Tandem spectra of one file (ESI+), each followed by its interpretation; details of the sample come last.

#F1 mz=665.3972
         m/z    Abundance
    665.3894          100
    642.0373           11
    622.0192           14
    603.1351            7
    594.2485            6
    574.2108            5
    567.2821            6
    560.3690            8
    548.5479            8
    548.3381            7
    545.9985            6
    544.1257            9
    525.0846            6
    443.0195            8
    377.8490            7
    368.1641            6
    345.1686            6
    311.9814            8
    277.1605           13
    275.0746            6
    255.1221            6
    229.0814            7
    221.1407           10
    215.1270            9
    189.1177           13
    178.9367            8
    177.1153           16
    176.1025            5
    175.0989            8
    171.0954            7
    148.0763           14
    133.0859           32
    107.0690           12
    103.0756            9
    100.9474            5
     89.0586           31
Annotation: By mass alone: 133.0859 C6H13O3+, 103.0756 C5H11O2+, 89.0586 C4H9O2+. RT 3.1 min.

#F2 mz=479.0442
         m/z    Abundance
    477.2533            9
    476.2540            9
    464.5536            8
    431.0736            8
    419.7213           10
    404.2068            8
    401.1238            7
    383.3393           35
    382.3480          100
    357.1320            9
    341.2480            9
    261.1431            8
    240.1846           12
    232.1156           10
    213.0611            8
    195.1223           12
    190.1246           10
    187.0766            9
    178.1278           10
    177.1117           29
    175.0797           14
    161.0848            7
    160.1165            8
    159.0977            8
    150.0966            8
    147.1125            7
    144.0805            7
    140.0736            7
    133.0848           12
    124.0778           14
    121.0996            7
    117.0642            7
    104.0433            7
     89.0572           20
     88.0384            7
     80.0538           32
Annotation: By mass alone: 147.1125 C6H15N2O2+, 144.0805 C10H10N+, 88.0384 C3H6NO2+. RT 4.1 min.

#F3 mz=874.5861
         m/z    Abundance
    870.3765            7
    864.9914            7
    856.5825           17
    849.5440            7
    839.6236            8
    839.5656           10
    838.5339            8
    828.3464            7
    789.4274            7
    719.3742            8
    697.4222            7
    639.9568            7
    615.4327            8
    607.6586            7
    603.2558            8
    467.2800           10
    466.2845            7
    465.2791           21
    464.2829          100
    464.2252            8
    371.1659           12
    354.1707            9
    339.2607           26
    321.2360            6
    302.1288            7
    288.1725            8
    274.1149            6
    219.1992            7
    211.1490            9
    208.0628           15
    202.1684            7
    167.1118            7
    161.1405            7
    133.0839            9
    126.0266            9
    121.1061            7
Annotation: Main product ions: 371.1659 C22H27O3S+, 211.1490 C16H19+, 208.0628 C7H14NO4S+. Ion formula probably C50H84NO9S+. RT 5.7 min.
Possible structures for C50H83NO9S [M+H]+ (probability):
CC(CCC(=O)OC1CCC2(C)C(C1)CC(O)C1C2CCC2(C)C(C(C)CCC(=O)NCCS(=O)(=O)O)CCC12)C1CCC2C3C(O)CC4CC(O)CCC4(C)C3CCC12C: 20%
CC(CCC(=O)OC1CC2CC(O)CCC2(C)C2CCC3(C)C(C(C)CCC(=O)NCCS(=O)(=O)O)CCC3C12)C1CCC2C3C(O)CC4CC(O)CCC4(C)C3CCC12C: 5%
not listed: 75%

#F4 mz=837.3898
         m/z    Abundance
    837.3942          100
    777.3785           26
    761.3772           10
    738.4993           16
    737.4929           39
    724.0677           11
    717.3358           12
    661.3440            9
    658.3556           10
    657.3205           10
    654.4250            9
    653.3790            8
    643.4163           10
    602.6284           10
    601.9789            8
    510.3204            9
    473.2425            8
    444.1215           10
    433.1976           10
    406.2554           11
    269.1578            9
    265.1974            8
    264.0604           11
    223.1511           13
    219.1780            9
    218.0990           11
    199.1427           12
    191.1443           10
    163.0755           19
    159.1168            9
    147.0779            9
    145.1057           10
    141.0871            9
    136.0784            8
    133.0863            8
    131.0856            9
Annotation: By mass alone: 159.1168 C12H15+, 133.0863 C6H13O3+, 131.0856 C10H11+. RT 5.9 min.

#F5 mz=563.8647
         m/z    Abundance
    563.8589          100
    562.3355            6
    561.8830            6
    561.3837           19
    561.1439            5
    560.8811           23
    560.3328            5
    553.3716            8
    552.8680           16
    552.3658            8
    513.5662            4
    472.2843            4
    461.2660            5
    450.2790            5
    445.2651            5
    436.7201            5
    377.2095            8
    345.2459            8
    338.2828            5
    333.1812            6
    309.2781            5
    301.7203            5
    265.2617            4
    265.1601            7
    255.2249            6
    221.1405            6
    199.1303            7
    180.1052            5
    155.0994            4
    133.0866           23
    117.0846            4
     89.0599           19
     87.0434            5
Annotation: By mass alone: 133.0866 C6H13O3+, 89.0599 C4H9O2+, 87.0434 C4H7O2+. RT 6.8 min.

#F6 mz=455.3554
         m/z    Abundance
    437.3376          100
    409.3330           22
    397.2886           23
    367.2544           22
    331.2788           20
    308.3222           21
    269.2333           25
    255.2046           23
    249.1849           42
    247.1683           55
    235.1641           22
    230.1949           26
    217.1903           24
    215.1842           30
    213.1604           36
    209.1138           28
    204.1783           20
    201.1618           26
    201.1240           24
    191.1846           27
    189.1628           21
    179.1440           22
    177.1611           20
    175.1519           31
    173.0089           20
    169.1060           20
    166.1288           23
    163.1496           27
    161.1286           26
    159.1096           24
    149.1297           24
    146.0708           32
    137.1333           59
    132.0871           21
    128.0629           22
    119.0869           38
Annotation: No annotation. RT 7.9 min.

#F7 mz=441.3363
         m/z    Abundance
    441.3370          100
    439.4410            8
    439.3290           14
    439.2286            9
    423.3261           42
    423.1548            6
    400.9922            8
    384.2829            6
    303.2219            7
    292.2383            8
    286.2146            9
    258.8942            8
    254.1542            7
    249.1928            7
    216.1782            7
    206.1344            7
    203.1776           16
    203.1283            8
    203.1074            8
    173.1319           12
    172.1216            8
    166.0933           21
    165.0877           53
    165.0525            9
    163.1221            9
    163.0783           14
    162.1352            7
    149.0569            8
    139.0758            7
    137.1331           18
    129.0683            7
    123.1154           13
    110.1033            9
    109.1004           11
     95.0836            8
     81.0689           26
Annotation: Main product ions: 423.3261 C29H43O2+, 81.0689 C6H9+. C29H45O3+; most likely C29H44O3 as [M+H]+. No structure assigned. RT 8.5 min.

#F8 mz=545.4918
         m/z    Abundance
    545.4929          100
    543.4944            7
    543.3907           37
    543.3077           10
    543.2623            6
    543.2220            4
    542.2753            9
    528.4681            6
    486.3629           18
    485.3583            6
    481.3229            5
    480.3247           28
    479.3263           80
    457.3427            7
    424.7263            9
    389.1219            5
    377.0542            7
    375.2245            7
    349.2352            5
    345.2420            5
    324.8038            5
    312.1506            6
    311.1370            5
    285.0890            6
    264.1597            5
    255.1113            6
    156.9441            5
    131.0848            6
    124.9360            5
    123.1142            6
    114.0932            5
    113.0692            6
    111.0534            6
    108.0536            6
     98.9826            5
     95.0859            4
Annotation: By mass alone: 131.0848 C10H11+, 95.0859 C7H11+. RT 9.6 min.

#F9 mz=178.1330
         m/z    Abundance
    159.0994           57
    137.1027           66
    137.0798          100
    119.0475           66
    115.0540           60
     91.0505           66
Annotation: Ion formula probably C10H16N3+. RT 9.8 min.

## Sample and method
Sample origin: Homo sapiens
MS platform: maXis impact HD
Material: stool (fecal swab)
Method: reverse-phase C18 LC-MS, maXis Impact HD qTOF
Extract: 90% ethanol-water
Dataset: American Gut Phase 1 - Metabolomics
